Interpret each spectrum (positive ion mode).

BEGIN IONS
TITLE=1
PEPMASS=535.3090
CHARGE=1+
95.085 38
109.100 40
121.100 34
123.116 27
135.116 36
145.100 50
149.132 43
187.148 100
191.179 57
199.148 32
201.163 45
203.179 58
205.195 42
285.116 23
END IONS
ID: Ranked ion formulas (unconfirmed): C30H47O6S+ 0.64. If right, neutral C30H46O6S, [M+H]+. Assuming C30H47O6S+: fragments: 205.195 C15H25+, 203.179 C15H23+, 201.163 C15H21+, 199.148 C15H19+, 191.179 C14H23+, 187.148 C14H19+, 149.132 C11H17+, 145.100 C11H13+, 135.116 C10H15+, 123.116 C9H15+, 121.100 C9H13+, 109.100 C8H13+, 95.085 C7H11+. It comes off at 12.5 min.

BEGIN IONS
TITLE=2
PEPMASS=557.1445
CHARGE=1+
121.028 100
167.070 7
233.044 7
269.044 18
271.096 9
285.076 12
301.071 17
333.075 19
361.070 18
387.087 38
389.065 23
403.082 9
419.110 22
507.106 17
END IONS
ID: C31H25O10+; most likely C31H24O10 as [M+H]+. No structure assigned. It comes off at 12.5 min.
Peak assignments: m/z 507.106 C30H19O8+ (CH6O2 lost); m/z 419.110 C24H19O7+; m/z 333.075 C20H13O5+; m/z 271.096 C16H15O4+; m/z 269.044 C15H9O5+; m/z 233.044 C12H9O5+; m/z 167.070 C9H11O3+; m/z 121.028 C7H5O2+

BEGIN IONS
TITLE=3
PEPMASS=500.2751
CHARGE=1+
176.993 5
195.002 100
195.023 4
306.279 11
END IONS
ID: C23H44NNaO7P+; most likely C23H44NO7P as [M+Na]+. No structure assigned. Class: Glycerophospholipids. It comes off at 12.5 min.
Chance of each structure for C23H44NO7P [M+Na]+: GP-NAE 18:2, CCCCCC=CCC=CCCCCCCCC(=O)NCCOP(=O)(O)OCC(O)CO 24%; not listed 76%
Peak assignments: m/z 195.002 C3H9NaO6P+

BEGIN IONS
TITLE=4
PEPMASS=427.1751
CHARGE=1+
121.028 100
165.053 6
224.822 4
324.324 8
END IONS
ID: Ion formula probably C24H27O7+. It comes off at 12.5 min.
Peak assignments: m/z 165.053 C9H9O3+; m/z 121.028 C7H5O2+

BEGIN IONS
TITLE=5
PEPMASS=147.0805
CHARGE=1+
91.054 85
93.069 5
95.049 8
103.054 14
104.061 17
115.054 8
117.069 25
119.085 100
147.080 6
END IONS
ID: [M+H-H2O]+ of C10H12O2; best candidate, uncertain: 2,4,6-trimethylbenzoic acid, Cc1cc(C)c(C(=O)O)c(C)c1. Class: Benzene and substituted derivatives. It comes off at 12.6 min.
Chance of each structure for C10H12O2 [M+H-H2O]+: 2,4,6-trimethylbenzoic acid, Cc1cc(C)c(C(=O)O)c(C)c1 53%; not listed 47%
Peak assignments: m/z 147.080 C10H11O+ precursor; m/z 119.085 C9H11+ (CO lost); m/z 117.069 C9H9+ (CH2O lost); m/z 115.054 C9H7+ (CH4O lost); m/z 104.061 C8H8+•; m/z 103.054 C8H7+ (C2H4O lost); m/z 95.049 C6H7O+ (C4H4 lost); m/z 93.069 C7H9+ (C3H2O lost); m/z 91.054 C7H7+ (C3H4O lost)

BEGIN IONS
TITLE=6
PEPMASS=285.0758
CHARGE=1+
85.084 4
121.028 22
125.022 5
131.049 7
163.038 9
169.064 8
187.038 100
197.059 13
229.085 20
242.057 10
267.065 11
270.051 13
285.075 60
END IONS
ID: [M+H]+ of C16H12O5; a weak lead is Genkwanin, COc1cc(O)c2c(=O)cc(-c3ccc(O)cc3)oc2c1 or something close to it. It comes off at 12.6 min.
Chance of each structure for C16H12O5 [M+H]+: Genkwanin, COc1cc(O)c2c(=O)cc(-c3ccc(O)cc3)oc2c1 37%; Prunetin, COc1cc(O)c2c(=O)c(-c3ccc(O)cc3)coc2c1 6%; not listed 57%
Peak assignments: m/z 285.075 C16H13O5+ precursor; m/z 270.051 C15H10O5+•; m/z 242.057 C14H10O4+•; m/z 229.085 C14H13O3+ (C2O2 lost); m/z 197.059 C13H9O2+ (C3H4O3 lost); m/z 187.038 C11H7O3+ (C5H6O2 lost); m/z 169.064 C12H9O+; m/z 163.038 C9H7O3+; m/z 131.049 C9H7O+; m/z 125.022 C6H5O3+; m/z 121.028 C7H5O2+

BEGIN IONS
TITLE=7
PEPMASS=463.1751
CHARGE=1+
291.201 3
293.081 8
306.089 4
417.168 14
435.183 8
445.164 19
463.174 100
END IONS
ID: Ion formula probably C27H27O7+. It comes off at 12.6 min.

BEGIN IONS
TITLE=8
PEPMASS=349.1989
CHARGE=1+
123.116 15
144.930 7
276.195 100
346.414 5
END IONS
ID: Composition C18H30NaO5+; not identified further. This ion alone may not settle the call. It comes off at 12.7 min.

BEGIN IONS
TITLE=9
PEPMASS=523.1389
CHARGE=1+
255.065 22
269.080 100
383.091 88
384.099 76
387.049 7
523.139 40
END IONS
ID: Ion formula probably C31H23O8+. It comes off at 12.7 min.

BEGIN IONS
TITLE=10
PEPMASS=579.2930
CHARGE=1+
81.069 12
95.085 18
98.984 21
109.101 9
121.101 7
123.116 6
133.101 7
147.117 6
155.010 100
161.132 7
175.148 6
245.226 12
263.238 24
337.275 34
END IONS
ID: Ion formula probably C27H48O11P+. Class: Glycerophospholipids. It comes off at 12.7 min.
Peak assignments: m/z 175.148 C13H19+; m/z 161.132 C12H17+; m/z 155.010 C3H8O5P+; m/z 147.117 C11H15+; m/z 133.101 C10H13+; m/z 123.116 C9H15+; m/z 121.101 C9H13+; m/z 109.101 C8H13+; m/z 98.984 H4O4P+; m/z 95.085 C7H11+; m/z 81.069 C6H9+

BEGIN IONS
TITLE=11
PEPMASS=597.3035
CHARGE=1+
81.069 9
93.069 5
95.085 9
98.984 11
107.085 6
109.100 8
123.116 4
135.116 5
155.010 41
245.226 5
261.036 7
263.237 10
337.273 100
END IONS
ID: Composition C27H50O12P+; not identified further. It comes off at 12.7 min.

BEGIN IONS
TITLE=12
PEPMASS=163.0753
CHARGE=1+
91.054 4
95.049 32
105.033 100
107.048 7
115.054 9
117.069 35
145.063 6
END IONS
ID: Composition C10H11O2+; not identified further. A better scan would help confirm this. It comes off at 12.7 min.
Peak assignments: m/z 145.063 C10H9O+ (H2O lost); m/z 117.069 C9H9+ (CH2O2 lost); m/z 115.054 C9H7+ (CH4O2 lost); m/z 107.048 C7H7O+ (C3H4O lost); m/z 105.033 C7H5O+ (C3H6O lost); m/z 95.049 C6H7O+ (C4H4O lost); m/z 91.054 C7H7+ (C3H4O2 lost)

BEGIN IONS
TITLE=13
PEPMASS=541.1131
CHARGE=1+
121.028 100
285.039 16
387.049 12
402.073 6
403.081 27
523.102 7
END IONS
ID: C30H21O10+; most likely C30H20O10 as [M+H]+. No structure assigned. It comes off at 12.7 min.
Peak assignments: m/z 285.039 C15H9O6+; m/z 121.028 C7H5O2+

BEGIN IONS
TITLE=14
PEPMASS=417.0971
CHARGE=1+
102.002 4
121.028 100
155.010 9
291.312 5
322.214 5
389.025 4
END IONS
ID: C24H17O7+; most likely C24H16O7 as [M+H]+. No structure assigned. A better scan would help confirm this. It comes off at 12.8 min.
Peak assignments: m/z 121.028 C7H5O2+

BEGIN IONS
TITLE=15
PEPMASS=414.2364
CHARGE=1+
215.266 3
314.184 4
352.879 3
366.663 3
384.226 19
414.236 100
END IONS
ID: Composition C21H33N3NaO4+; not identified further. This ion alone may not settle the call. It comes off at 12.8 min.

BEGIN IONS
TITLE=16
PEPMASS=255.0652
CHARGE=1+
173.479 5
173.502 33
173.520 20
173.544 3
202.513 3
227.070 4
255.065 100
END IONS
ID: Ion formula probably C15H11O4+. A better scan would help confirm this. It comes off at 12.8 min.

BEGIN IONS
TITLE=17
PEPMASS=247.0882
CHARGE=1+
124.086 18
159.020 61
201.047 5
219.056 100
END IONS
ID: [M+H]+ of C14H15O2P; best candidate, uncertain: ethyl diphenylphosphinate, CCOP(=O)(c1ccccc1)c1ccccc1. Class: Benzene and substituted derivatives. It comes off at 12.8 min.
Chance of each structure for C14H15O2P [M+H]+: ethyl diphenylphosphinate, CCOP(=O)(c1ccccc1)c1ccccc1 54%; not listed 46%
Peak assignments: m/z 219.056 C12H12O2P+ (C2H4 lost)

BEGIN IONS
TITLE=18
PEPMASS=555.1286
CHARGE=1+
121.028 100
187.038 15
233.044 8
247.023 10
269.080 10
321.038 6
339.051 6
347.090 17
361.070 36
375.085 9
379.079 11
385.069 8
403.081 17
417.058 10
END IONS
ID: C31H23O10+; most likely C31H22O10 as [M+H]+. No structure assigned. A better scan would help confirm this. It comes off at 12.9 min.
Peak assignments: m/z 417.058 C23H13O8+; m/z 385.069 C23H13O6+; m/z 379.079 C21H15O7+; m/z 375.085 C22H15O6+; m/z 347.090 C21H15O5+; m/z 269.080 C16H13O4+; m/z 247.023 C12H7O6+; m/z 233.044 C12H9O5+; m/z 187.038 C11H7O3+; m/z 121.028 C7H5O2+

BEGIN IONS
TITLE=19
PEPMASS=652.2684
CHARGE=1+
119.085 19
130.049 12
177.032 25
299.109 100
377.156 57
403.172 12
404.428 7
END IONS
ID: Fragments with one fitting formula: 130.049 C5H8NO3+, 119.085 C9H11+. It comes off at 12.9 min.

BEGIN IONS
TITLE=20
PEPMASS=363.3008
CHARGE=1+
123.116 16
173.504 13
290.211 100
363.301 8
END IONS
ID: Composition C22H39N2O2+; not identified further. It comes off at 13.1 min.
Peak assignments: m/z 363.301 C22H39N2O2+ precursor; m/z 290.211 C18H28NO2+ (C4H11N lost); m/z 123.116 C9H15+

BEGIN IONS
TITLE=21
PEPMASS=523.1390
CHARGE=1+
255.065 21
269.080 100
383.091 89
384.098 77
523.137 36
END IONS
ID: Ion formula probably C31H23O8+. It comes off at 13.1 min.
Peak assignments: m/z 523.137 C31H23O8+ precursor; m/z 384.098 C24H16O5+•; m/z 383.091 C24H15O5+; m/z 269.080 C16H13O4+; m/z 255.065 C15H11O4+

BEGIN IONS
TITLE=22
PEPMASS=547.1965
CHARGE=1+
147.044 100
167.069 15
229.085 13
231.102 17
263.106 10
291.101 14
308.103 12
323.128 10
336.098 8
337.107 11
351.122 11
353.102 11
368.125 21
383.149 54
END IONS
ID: C31H31O9+; most likely C31H30O9 as [M+H]+. No structure assigned. It comes off at 13.2 min.
Peak assignments: m/z 351.122 C21H19O5+; m/z 308.103 C19H16O4+•; m/z 291.101 C19H15O3+; m/z 263.106 C18H15O2+; m/z 229.085 C14H13O3+; m/z 167.069 C9H11O3+; m/z 147.044 C9H7O2+

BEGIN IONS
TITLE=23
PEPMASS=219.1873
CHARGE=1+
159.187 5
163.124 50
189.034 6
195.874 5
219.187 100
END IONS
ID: C12H28OP+; most likely C12H27OP as [M+H]+. No structure assigned. It comes off at 13.2 min.
Chance of each structure for C12H27OP [M+H]+: Tributylphosphine oxide, CCCCP(=O)(CCCC)CCCC 50%; not listed 50%
Peak assignments: m/z 219.187 C12H28OP+ precursor; m/z 163.124 C8H20OP+ (C4H8 lost)

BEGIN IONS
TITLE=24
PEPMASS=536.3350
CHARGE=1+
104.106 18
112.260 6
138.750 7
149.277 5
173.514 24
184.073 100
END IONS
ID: Tentatively the lipid LPC 18:2;O (C26H50NO8P, [M+H]+). It comes off at 13.2 min.
Peak assignments: m/z 184.073 C5H15NO4P+; m/z 104.106 C5H14NO+

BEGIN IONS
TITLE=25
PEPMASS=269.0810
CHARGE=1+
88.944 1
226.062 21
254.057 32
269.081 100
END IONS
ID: C16H13O4+; most likely C16H12O4 as [M+H]+. No structure assigned. It comes off at 13.3 min.
Chance of each structure for C16H12O4 [M+H]+: Tectochrysin, COc1cc(O)c2c(=O)cc(-c3ccccc3)oc2c1 30%; not listed 70%
Peak assignments: m/z 269.081 C16H13O4+ precursor; m/z 254.057 C15H10O4+•; m/z 226.062 C14H10O3+•

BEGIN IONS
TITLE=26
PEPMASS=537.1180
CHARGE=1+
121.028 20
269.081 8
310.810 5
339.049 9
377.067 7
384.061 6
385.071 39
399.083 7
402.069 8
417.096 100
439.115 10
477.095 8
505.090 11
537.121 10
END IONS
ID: C31H21O9+; most likely C31H20O9 as [M+H]+. No structure assigned. Class: Flavonoids. It comes off at 13.3 min.
Peak assignments: m/z 537.121 C31H21O9+ precursor; m/z 505.090 C30H17O8+ (CH4O lost); m/z 477.095 C29H17O7+ (C2H4O2 lost); m/z 439.115 C27H19O6+ (C4H2O3 lost); m/z 417.096 C24H17O7+; m/z 121.028 C7H5O2+

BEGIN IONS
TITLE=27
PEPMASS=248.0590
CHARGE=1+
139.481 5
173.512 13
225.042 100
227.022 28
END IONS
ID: Reads as siloxane background ion. It comes off at 13.3 min.

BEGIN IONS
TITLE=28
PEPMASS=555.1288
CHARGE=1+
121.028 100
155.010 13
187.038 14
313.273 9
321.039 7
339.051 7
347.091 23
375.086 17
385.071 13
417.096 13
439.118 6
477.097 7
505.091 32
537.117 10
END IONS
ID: Ion formula probably C31H23O10+. This ion alone may not settle the call. It comes off at 13.3 min.
Peak assignments: m/z 537.117 C31H21O9+ (H2O lost); m/z 187.038 C11H7O3+; m/z 121.028 C7H5O2+

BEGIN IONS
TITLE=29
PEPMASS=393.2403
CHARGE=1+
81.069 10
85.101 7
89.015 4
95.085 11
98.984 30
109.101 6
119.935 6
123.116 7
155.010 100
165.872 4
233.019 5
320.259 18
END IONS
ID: Composition C19H38O6P+; not identified further. Class: Glycerophospholipids. It comes off at 13.5 min.
Peak assignments: m/z 155.010 C3H8O5P+; m/z 123.116 C9H15+; m/z 109.101 C8H13+; m/z 98.984 H4O4P+; m/z 95.085 C7H11+; m/z 85.101 C6H13+; m/z 81.069 C6H9+

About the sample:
Organism: Sorghum bicolor
Instrument: Orbitrap Fusion
Sample: method: HSS T3 reversed-phase LC, positive ESI, Orbitrap Fusion; strain: accession PI56; material: root
Project: Sorghum Root Metabolomics
Keywords: Sorghum, root, plant
MassIVE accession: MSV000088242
